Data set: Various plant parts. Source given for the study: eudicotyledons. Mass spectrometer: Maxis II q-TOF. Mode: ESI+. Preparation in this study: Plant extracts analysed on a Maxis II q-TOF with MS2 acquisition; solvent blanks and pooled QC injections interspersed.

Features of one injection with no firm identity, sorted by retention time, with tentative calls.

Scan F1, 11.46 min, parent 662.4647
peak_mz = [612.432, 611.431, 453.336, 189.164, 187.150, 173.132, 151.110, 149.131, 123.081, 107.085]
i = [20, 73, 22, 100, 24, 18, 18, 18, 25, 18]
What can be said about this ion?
Assigned ions: 189.164 C14H21+, 123.081 C8H11O+. Best ion formula, uncertain: C38H64NO8+. (p = 0.86)

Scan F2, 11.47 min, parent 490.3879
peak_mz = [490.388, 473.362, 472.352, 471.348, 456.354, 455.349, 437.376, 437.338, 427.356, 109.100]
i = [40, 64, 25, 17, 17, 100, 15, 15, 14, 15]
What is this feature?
Mass differences fit NH3 to 473.362. Best ion formula, uncertain: C30H52NO4+. A better scan would help confirm this.

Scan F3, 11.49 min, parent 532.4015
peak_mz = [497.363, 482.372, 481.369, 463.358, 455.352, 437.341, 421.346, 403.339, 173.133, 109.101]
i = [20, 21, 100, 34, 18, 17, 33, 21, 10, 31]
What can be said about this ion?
Mass differences fit H2O + NH3 to 497.363. Main product ions: 421.346 C30H45O+, 109.101 C8H13+. C32H54NO5+; most likely C32H50O5 as [M+NH4]+. No structure assigned.

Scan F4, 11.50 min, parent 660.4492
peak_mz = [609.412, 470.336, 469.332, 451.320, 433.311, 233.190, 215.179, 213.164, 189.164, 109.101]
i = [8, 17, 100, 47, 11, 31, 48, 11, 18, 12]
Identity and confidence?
Assigned ions: 469.332 C30H45O4+, 215.179 C16H23+. Best ion formula, uncertain: C38H62NO8+. (p = 0.57)

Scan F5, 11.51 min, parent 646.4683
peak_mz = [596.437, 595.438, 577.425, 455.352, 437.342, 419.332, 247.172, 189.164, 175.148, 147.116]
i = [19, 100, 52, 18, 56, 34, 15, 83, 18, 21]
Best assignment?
Assigned ions: 437.342 C30H45O2+, 189.164 C14H21+. Best ion formula, uncertain: C38H64NO7+.

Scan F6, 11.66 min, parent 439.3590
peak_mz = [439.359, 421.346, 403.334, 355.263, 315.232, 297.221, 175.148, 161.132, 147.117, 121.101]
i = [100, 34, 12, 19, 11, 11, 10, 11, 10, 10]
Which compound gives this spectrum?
Main product ions: 421.346 C30H45O+, 355.263 C24H35O2+. Best ion formula, uncertain: C30H47O2+. (p = 0.72)

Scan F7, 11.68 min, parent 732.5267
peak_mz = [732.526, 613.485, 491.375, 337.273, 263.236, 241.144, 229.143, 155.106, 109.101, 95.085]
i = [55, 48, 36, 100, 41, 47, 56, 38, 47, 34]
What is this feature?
Fragments with one fitting formula: 109.101 C8H13+, 95.085 C7H11+.

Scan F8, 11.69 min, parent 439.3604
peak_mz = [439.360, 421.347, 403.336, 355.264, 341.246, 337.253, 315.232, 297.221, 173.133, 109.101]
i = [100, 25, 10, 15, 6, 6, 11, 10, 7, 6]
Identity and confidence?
Fragment formulas: 421.347 C30H45O+, 403.336 C30H43+, 355.264 C24H35O2+, 315.232 C21H31O2+. Best ion formula, uncertain: C30H47O2+. (p = 0.72)
